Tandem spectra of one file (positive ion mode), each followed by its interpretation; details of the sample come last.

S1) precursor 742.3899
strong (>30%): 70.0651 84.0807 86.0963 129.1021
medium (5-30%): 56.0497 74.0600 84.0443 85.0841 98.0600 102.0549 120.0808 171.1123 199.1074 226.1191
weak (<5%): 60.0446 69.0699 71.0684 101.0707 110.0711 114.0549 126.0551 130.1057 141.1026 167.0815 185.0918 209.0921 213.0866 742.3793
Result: Tentative formulas, best first: C39H56N3O11+ 0.10. Fragments with one fitting formula: 129.1021 C6H13N2O+, 120.0808 C8H10N+, 102.0549 C4H8NO2+, 98.0600 C5H8NO+, 86.0963 C5H12N+, 84.0807 C5H10N+, 84.0443 C4H6NO+, 74.0600 C3H8NO+, 70.0651 C4H8N+, 56.0497 C3H6N+. RT 216 s.

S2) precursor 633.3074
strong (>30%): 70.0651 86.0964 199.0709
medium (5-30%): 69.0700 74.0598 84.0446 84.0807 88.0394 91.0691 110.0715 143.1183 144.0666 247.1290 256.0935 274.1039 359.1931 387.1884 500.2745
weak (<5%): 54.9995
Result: Ion formula probably C26H45N6O12+. RT 234 s.
Assigned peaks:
  69.0700 C5H9+
  70.0651 C4H8N+
  74.0598 C3H8NO+
  84.0446 C4H6NO+
  84.0807 C5H10N+
  86.0964 C5H12N+
  88.0394 C3H6NO2+
  110.0715 C5H8N3+
  143.1183 C7H15N2O+
  199.0709 C8H11N2O4+
  274.1039 C10H16N3O6+
  359.1931 C15H27N4O6+
  500.2745 C25H36N6O5+•

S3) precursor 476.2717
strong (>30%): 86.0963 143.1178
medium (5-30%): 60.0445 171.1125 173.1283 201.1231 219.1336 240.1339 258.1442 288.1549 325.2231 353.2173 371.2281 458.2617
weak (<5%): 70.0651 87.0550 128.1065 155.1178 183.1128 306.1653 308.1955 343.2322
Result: C20H38N5O8+; most likely C20H37N5O8 as [M+H]+. No structure assigned. RT 230 s.
Assigned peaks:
  60.0445 C2H6NO+
  86.0963 C5H12N+
  143.1178 C7H15N2O+
  171.1125 C8H15N2O2+
  173.1283 C8H17N2O2+
  201.1231 C9H17N2O3+
  219.1336 C9H19N2O4+
  240.1339 C11H18N3O3+
  258.1442 C11H20N3O4+
  288.1549 C12H22N3O5+
  306.1653 C12H24N3O6+
  325.2231 C16H29N4O3+
  371.2281 C17H31N4O5+
  458.2617 C20H36N5O7+ (loss of H2O)

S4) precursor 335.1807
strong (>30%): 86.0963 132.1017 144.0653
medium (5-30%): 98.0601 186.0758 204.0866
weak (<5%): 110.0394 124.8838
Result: Ion formula probably C14H27N2O7+. Another ion of the same compound would help confirm this. RT 70 s.
Assigned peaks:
  86.0963 C5H12N+
  98.0601 C5H8NO+
  132.1017 C6H14NO2+
  144.0653 C6H10NO3+
  186.0758 C8H12NO4+
  204.0866 C8H14NO5+

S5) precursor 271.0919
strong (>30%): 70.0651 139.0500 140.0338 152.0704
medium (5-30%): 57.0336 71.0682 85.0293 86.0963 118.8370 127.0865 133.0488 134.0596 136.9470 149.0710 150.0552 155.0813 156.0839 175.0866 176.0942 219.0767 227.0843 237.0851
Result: Ion formula probably C11H15N2O6+. RT 66 s.
Assigned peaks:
  57.0336 C3H5O+
  70.0651 C4H8N+
  85.0293 C4H5O2+
  86.0963 C5H12N+
  127.0865 C6H11N2O+
  133.0488 C5H9O4+
  134.0596 C8H8NO+
  139.0500 C6H7N2O2+
  140.0338 C6H6NO3+
  149.0710 C8H9N2O+
  150.0552 C8H8NO2+
  152.0704 C8H10NO2+
  155.0813 C7H11N2O2+
  175.0866 C10H11N2O+ (loss of CH4O5)
  176.0942 C10H12N2O+•
Candidates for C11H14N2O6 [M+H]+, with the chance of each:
  0.07 1 Beta-ribofuranosylpyridin-4-one 3-carboxamide, NC(=O)c1cn(C2OC(CO)C(O)C2O)ccc1=O
  0.04 O=C(NC1OC(CO)C(O)C1O)c1ncccc1O (in silico)
  0.03 Clitidine, N=c1ccn(C2OC(CO)C(O)C2O)cc1C(=O)O
  0.86 something else

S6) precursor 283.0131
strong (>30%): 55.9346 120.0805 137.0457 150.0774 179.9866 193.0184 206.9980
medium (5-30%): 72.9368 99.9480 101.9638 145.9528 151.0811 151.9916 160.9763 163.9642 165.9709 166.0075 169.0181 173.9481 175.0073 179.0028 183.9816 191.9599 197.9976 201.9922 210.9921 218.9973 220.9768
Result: Reads as iron adduct ion (FeC10H13NO5+). RT 83 s.

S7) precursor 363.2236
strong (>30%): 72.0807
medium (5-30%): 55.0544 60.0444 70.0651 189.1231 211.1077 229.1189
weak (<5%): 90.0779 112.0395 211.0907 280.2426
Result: Ion formula probably C15H31N4O6+. Another ion of the same compound would help confirm this. RT 184 s.
Assigned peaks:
  55.0544 C4H7+
  60.0444 C2H6NO+
  70.0651 C4H8N+
  72.0807 C4H10N+
  189.1231 C8H17N2O3+
  229.1189 C10H17N2O4+

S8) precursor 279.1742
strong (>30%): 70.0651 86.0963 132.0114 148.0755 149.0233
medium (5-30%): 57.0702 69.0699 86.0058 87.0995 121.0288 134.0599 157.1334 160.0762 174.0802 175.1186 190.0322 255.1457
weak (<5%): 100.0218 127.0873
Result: Fragments with one fitting formula: 157.1334 C8H17N2O+, 86.0963 C5H12N+, 70.0651 C4H8N+, 69.0699 C5H9+, 57.0702 C4H9+. RT 182 s.

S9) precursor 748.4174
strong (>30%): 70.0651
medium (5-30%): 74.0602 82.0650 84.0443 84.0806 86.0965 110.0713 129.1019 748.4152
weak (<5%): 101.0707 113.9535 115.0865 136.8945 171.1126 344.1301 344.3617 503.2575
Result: Tentative formulas, best first: C30H62N5O16+ 0.12. Fragments with one fitting formula: 129.1019 C6H13N2O+, 110.0713 C5H8N3+, 86.0965 C5H12N+, 84.0806 C5H10N+, 84.0443 C4H6NO+, 82.0650 C5H8N+, 74.0602 C3H8NO+, 70.0651 C4H8N+. RT 210 s.

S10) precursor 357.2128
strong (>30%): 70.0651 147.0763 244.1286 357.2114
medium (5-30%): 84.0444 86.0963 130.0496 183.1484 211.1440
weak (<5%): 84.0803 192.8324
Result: [M+H]+ of C16H28N4O5; a weak lead is Ile-Pro-Gln, CCC(C)C(N)C(=O)N1CCCC1C(=O)NC(CCC(N)=O)C(=O)O or something close to it. RT 175 s.
Assigned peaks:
  70.0651 C4H8N+
  84.0444 C4H6NO+
  84.0803 C5H10N+
  86.0963 C5H12N+
  130.0496 C5H8NO3+
  147.0763 C5H11N2O3+
  183.1484 C10H19N2O+
  211.1440 C11H19N2O2+
  244.1286 C10H18N3O4+
  357.2114 precursor
Candidates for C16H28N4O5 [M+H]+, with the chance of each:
  0.24 Leu-Pro-Gln, CC(C)CC(N)C(=O)N1CCCC1C(=O)NC(CCC(N)=O)C(=O)O
  0.15 Ile-Pro-Gln, CCC(C)C(N)C(=O)N1CCCC1C(=O)NC(CCC(N)=O)C(=O)O
  0.61 something else

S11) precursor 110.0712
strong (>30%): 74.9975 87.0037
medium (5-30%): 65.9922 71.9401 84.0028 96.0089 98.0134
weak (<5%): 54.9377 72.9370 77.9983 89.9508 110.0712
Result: Ion formula probably C5H8N3+. A better scan would help confirm this. Some main peaks are unassigned, so the spectrum may be mixed. RT 62 s.

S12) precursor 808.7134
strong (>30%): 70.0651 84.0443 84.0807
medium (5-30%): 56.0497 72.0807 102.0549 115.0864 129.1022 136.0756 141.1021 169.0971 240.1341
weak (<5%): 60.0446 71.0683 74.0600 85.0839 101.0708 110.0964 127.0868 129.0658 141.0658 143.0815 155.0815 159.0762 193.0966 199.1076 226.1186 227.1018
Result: Fragments with one fitting formula: 169.0971 C8H13N2O2+, 141.1021 C7H13N2O+, 136.0756 C8H10NO+, 129.1022 C6H13N2O+, 115.0864 C5H11N2O+, 102.0549 C4H8NO2+, 84.0807 C5H10N+, 84.0443 C4H6NO+, 72.0807 C4H10N+, 70.0651 C4H8N+, 56.0497 C3H6N+. RT 205 s.

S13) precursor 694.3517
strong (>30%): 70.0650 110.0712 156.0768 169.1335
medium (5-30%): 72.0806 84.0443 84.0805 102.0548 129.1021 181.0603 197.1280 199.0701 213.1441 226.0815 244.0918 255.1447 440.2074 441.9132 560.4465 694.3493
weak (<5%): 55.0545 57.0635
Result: Fragments with one fitting formula: 169.1335 C9H17N2O+, 156.0768 C6H10N3O2+, 129.1021 C6H13N2O+, 110.0712 C5H8N3+, 102.0548 C4H8NO2+, 84.0805 C5H10N+, 84.0443 C4H6NO+, 72.0806 C4H10N+, 70.0650 C4H8N+. RT 185 s.

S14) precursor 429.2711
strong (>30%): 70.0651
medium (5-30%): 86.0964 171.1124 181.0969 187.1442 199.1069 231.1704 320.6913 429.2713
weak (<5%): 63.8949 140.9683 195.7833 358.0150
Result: C20H37N4O6+; most likely C20H36N4O6 as [M+H]+. No structure assigned. A better scan would help confirm this. RT 234 s.
Assigned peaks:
  70.0651 C4H8N+
  86.0964 C5H12N+
  171.1124 C8H15N2O2+
  181.0969 C9H13N2O2+
  187.1442 C9H19N2O2+
  199.1069 C9H15N2O3+
  231.1704 C11H23N2O3+
  429.2713 precursor

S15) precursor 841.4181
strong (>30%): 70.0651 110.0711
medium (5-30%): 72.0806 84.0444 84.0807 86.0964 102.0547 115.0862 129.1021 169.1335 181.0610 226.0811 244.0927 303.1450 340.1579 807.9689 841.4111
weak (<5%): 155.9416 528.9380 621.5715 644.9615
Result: Fragments with one fitting formula: 169.1335 C9H17N2O+, 129.1021 C6H13N2O+, 115.0862 C5H11N2O+, 110.0711 C5H8N3+, 102.0547 C4H8NO2+, 86.0964 C5H12N+, 84.0807 C5H10N+, 84.0444 C4H6NO+, 72.0806 C4H10N+, 70.0651 C4H8N+. RT 239 s.

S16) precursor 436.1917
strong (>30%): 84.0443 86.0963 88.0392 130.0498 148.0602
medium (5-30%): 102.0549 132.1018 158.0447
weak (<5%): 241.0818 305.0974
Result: Fragments with one fitting formula: 158.0447 C6H8NO4+, 148.0602 C5H10NO4+, 132.1018 C6H14NO2+, 130.0498 C5H8NO3+, 102.0549 C4H8NO2+, 88.0392 C3H6NO2+, 86.0963 C5H12N+, 84.0443 C4H6NO+. RT 64 s.

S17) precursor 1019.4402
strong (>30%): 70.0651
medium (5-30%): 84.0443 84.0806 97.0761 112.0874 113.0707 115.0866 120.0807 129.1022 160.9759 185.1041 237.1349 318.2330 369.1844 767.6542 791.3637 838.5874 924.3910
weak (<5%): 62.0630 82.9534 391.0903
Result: Fragments with one fitting formula: 129.1022 C6H13N2O+, 120.0807 C8H10N+, 115.0866 C5H11N2O+, 113.0707 C5H9N2O+, 97.0761 C5H9N2+, 84.0806 C5H10N+, 84.0443 C4H6NO+, 70.0651 C4H8N+. RT 220 s.

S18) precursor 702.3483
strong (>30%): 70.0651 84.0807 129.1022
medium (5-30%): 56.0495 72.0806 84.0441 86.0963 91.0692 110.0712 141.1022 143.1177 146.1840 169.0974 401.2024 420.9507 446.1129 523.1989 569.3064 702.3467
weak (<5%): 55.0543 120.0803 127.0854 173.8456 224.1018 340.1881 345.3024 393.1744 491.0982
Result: C30H52N7O10S+; most likely C30H51N7O10S as [M+H]+. No structure assigned. RT 220 s.
Assigned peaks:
  55.0543 C4H7+
  56.0495 C3H6N+
  70.0651 C4H8N+
  72.0806 C4H10N+
  84.0441 C4H6NO+
  84.0807 C5H10N+
  86.0963 C5H12N+
  110.0712 C5H8N3+
  120.0803 C8H10N+
  129.1022 C6H13N2O+
  141.1022 C7H13N2O+
  143.1177 C7H15N2O+
  169.0974 C8H13N2O2+
  224.1018 C10H14N3O3+
  340.1881 C17H22N7O+
  401.2024 C17H29N4O7+
  446.1129 C18H24NO10S+
  702.3467 precursor

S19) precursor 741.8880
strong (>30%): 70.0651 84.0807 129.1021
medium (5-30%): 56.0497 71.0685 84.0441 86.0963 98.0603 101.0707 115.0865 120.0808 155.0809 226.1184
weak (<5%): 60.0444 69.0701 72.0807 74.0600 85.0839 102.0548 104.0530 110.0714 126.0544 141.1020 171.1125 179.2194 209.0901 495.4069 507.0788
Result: Fragments with one fitting formula: 129.1021 C6H13N2O+, 120.0808 C8H10N+, 115.0865 C5H11N2O+, 101.0707 C4H9N2O+, 98.0603 C5H8NO+, 86.0963 C5H12N+, 84.0807 C5H10N+, 84.0441 C4H6NO+, 70.0651 C4H8N+, 56.0497 C3H6N+. RT 217 s.

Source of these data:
Source: Mus musculus
MS platform: Q Exactive
Sample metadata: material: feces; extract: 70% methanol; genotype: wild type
Dataset: BAAT knockout mouse metabolome
Keywords: Mouse, bile acid, BAAT
